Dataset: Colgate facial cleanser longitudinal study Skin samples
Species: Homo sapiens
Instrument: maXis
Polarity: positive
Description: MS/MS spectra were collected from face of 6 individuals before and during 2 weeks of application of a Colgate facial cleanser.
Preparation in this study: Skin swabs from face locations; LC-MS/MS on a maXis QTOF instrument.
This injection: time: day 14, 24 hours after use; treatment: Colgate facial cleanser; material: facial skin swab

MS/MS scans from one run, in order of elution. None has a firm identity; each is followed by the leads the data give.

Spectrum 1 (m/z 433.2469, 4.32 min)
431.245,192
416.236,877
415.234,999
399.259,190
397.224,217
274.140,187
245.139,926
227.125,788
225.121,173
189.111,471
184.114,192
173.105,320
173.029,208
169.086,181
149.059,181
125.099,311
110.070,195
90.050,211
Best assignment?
Losses from the precursor: H2O to 415.234, H2S to 399.259, 2 H2O to 397.224.

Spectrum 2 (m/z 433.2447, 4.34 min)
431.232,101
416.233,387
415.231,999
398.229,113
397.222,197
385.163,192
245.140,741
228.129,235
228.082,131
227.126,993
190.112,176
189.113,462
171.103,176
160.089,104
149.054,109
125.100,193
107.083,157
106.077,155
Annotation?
Best ion formula, uncertain: C21H37O9+.
Peak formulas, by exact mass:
  415.231 C21H35O8+
  397.222 C21H33O7+
  227.126 C12H19O4+
  189.113 C9H17O4+

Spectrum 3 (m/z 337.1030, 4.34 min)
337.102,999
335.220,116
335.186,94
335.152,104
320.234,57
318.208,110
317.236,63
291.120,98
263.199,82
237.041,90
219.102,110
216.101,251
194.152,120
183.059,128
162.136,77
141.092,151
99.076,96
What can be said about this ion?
Ion formula C18H18NaO5+; adduct and structure open. Another ion of the same compound would help confirm this.

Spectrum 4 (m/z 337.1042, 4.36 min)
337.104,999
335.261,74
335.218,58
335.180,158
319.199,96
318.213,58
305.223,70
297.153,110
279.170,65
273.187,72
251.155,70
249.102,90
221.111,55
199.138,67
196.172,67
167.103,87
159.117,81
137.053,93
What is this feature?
Best ion formula, uncertain: C18H18NaO5+. Another ion of the same compound would help confirm this.

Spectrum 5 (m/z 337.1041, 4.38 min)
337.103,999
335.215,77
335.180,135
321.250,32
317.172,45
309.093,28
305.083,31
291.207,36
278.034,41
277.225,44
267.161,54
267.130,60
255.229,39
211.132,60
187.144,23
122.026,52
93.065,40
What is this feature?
Best ion formula, uncertain: C18H18NaO5+. Another ion of the same compound would help confirm this.

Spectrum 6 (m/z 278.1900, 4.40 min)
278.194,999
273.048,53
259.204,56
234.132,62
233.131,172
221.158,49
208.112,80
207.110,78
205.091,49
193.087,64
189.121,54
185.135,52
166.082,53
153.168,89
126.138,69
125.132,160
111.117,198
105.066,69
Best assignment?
Losses from the precursor: C2H7N to 233.131. Formula candidates: C20H24N+, score 0.84. The first would be C20H23N as [M+H]+. If C20H24N+: assigned ions: 233.131 C18H17+, 208.112 C15H14N+, 125.132 C9H17+, 111.117 C8H15+.

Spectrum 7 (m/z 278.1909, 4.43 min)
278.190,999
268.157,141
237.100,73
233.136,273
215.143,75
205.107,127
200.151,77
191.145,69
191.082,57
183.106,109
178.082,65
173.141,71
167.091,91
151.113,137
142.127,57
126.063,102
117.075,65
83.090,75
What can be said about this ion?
Ion formula C20H24N+; adduct and structure open. This scan alone may not settle the call.

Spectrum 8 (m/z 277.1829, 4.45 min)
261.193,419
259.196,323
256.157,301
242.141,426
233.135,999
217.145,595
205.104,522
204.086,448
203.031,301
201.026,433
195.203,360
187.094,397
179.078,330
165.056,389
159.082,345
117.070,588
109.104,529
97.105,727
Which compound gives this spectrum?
Best ion formula, uncertain: C14H29O3S+. This scan alone may not settle the call. Much of the strong signal is not assigned to this ion.

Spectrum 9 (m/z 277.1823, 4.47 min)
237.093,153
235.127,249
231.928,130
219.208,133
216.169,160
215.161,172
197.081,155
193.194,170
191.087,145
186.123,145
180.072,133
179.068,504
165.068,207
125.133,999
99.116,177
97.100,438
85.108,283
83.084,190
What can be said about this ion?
Best ion formula, uncertain: C14H29O3S+. This scan alone may not settle the call.

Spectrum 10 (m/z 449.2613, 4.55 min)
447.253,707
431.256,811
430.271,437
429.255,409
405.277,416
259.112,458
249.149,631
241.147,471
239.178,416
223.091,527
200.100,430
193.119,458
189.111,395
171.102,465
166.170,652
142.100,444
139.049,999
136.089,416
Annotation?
Losses from the precursor: HF to 429.255.

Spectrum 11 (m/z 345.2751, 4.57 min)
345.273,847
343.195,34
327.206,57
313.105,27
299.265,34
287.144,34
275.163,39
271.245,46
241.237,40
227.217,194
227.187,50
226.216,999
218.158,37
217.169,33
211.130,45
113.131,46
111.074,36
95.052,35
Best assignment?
Tentatively CCCCCCCCCCCC(=O)NCCN(CCO)CC(=O)O or a related isomer (C18H36N2O4, [M+H]+). This scan alone may not settle the call. Estimated probability 0.62.
Peak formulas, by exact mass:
  345.273 precursor
  226.216 C14H28NO+
Structure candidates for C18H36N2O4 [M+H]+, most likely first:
  CCCCCCCCCCCC(=O)NCCN(CCO)CC(=O)O 0.62
  other 0.38

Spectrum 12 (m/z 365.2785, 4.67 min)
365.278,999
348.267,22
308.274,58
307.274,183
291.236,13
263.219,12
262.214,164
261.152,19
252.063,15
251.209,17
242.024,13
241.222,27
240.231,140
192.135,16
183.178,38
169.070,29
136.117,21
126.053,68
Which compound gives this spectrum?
Likely Lauramidopropyl betaine, CCCCCCCCCCCC(=O)NCCC[N+](C)(C)CC(=O)[O-] or a close isomer (C19H38N2O3, [M+Na]+). Class: Carboxylic acids and derivatives. Estimated probability 0.89.
Peak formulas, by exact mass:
  365.278 precursor
  307.274 C19H35N2O+
  251.209 C13H28N2NaO+
  240.231 C15H30NO+
  192.135 C10H19NNaO+
  126.053 C4H9NNaO2+
Structure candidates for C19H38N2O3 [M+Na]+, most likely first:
  Lauramidopropyl betaine, CCCCCCCCCCCC(=O)NCCC[N+](C)(C)CC(=O)[O-] 0.89
  other 0.11

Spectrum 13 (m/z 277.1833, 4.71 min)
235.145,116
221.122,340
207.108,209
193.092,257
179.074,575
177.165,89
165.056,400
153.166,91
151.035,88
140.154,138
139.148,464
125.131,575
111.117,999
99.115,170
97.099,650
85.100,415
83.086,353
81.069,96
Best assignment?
C14H29O3S+; most likely C14H28O3S as [M+H]+. No structure assigned. This scan alone may not settle the call. Estimated probability 0.72.
Peak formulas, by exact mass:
  179.074 C7H15O3S+
  139.148 C10H19+
  125.131 C9H17+
  111.117 C8H15+
  85.100 C6H13+
  83.086 C6H11+
  81.069 C6H9+
Structure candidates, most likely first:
  sodium-tetradecyl-sulfate, CCCCC(CC)CCC(CC(C)C)OS(=O)(=O)O as [M+H-H2O]+ 0.15
  4,4-bis(2-methylpropyl)cyclohexane-1-sulfonic acid, CC(C)CC1(CC(C)C)CCC(S(=O)(=O)O)CC1 as [M+H]+ 0.05
  other 0.80

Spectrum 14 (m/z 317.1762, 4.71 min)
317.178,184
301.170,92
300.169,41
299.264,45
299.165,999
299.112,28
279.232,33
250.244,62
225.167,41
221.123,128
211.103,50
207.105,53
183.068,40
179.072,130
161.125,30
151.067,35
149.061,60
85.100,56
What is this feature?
C19H25O4+; most likely C19H24O4 as [M+H]+. No structure assigned. This scan alone may not settle the call. Estimated probability 0.72.
Peak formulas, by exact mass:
  317.178 precursor
  299.165 C19H23O3+

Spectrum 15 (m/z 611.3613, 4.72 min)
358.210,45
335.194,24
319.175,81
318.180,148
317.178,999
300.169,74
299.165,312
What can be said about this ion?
Best ion formula, uncertain: C28H60NaO8S2+. Estimated probability 0.67.

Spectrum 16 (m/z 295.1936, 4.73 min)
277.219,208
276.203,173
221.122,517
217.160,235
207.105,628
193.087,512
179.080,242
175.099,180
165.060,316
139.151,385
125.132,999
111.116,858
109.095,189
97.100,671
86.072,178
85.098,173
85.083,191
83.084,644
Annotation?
Best ion formula, uncertain: C14H31O4S+. Estimated probability 0.84.
Peak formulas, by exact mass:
  221.122 C10H21O3S+
  217.160 C12H25OS+
  207.105 C9H19O3S+
  125.132 C9H17+
  111.116 C8H15+
  97.100 C7H13+
Structure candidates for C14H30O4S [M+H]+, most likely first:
  sodium-tetradecyl-sulfate, CCCCC(CC)CCC(CC(C)C)OS(=O)(=O)O 0.30
  4-hydroxytetradecane-7-sulfonic acid, CCCCCCCC(CCC(O)CCC)S(=O)(=O)O 0.07
  11-hydroxytetradecane-7-sulfonic acid, CCCCCCC(CCCC(O)CCC)S(=O)(=O)O 0.05
  3-hydroxytetradecane-7-sulfonic acid, CCCCCCCC(CCCC(O)CC)S(=O)(=O)O 0.05
  8-hydroxytetradecane-3-sulfonic acid, CCCCCCC(O)CCCCC(CC)S(=O)(=O)O 0.04
  other 0.49

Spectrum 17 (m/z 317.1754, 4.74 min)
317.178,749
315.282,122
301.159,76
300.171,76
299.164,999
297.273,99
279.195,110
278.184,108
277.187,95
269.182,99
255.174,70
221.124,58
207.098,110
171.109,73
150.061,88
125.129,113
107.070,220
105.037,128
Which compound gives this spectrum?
Losses from the precursor: H2O to 299.164. Formula candidates: C19H25O4+, score 0.63. The first would be C19H24O4 as [M+H]+. If C19H25O4+: main product ions: 299.164 C19H23O3+, 255.174 C18H23O+, 107.070 C4H11O3+.

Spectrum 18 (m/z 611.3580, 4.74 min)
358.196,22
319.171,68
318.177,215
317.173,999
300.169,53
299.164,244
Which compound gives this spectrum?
Best ion formula, uncertain: C28H60NaO8S2+.

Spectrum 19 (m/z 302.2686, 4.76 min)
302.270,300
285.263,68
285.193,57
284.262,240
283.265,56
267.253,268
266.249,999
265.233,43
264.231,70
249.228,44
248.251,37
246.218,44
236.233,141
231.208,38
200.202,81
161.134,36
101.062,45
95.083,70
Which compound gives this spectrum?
Best ion formula, uncertain: C17H36NO3+. This scan alone may not settle the call. Estimated probability 0.79.
Peak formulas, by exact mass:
  302.270 precursor
  266.249 C17H32NO+
Structure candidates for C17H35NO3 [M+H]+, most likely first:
  2-dodecyl-5-(hydroxymethyl)pyrrolidine-3,4-diol, CCCCCCCCCCCCC1NC(CO)C(O)C1O 0.10
  2-(hydroxymethyl)-6-undecylpiperidine-3,4-diol, CCCCCCCCCCCC1CC(O)C(O)C(CO)N1 0.05
  2-(1-hydroxytridecyl)pyrrolidine-3,4-diol, CCCCCCCCCCCCC(O)C1NCC(O)C1O 0.03
  other 0.82

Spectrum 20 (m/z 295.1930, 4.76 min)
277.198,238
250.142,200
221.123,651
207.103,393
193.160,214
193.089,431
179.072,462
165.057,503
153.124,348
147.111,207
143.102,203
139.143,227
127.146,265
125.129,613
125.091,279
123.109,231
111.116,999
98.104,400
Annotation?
Best ion formula, uncertain: C14H31O4S+. Much of the strong signal is not assigned to this ion.

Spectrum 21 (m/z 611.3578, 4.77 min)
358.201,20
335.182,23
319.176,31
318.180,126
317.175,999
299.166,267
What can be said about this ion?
Best ion formula, uncertain: C28H60NaO8S2+. Estimated probability 0.67.

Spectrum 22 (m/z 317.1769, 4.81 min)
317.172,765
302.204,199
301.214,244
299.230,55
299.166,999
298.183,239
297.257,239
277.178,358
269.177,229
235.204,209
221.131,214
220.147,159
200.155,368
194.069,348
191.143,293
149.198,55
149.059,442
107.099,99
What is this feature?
Best ion formula, uncertain: C19H25O4+. This scan alone may not settle the call. Estimated probability 0.89.
Peak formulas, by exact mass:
  317.172 precursor
  299.166 C19H23O3+
  221.131 C17H17+
  191.143 C13H19O+
  149.059 C9H9O2+
Structure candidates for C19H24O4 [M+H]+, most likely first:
  C=C(C)C1CC(C)=CC1c1c(O)cc(CCC)c(C(=O)O)c1O 0.22
  COC(=O)c1ccc(C2OC(C)(C)C3CC(=O)C(C)C2C3)cc1 0.03
  other 0.75

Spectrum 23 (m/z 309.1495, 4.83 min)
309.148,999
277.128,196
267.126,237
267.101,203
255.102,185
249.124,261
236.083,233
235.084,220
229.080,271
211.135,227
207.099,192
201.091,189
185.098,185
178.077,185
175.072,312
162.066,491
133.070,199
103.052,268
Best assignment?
Best ion formula, uncertain: C20H21O3+. This scan alone may not settle the call. Much of the strong signal is not assigned to this ion.

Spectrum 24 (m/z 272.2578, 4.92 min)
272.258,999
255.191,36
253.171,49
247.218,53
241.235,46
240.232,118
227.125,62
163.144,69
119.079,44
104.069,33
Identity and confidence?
Ion formula C16H34NO2+; adduct and structure open.

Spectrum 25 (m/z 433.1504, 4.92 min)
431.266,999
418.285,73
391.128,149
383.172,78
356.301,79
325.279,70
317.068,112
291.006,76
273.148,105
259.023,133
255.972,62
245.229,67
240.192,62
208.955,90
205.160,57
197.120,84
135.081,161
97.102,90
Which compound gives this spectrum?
Best ion formula, uncertain: C22H25O9+. This scan alone may not settle the call. Much of the strong signal is not assigned to this ion.
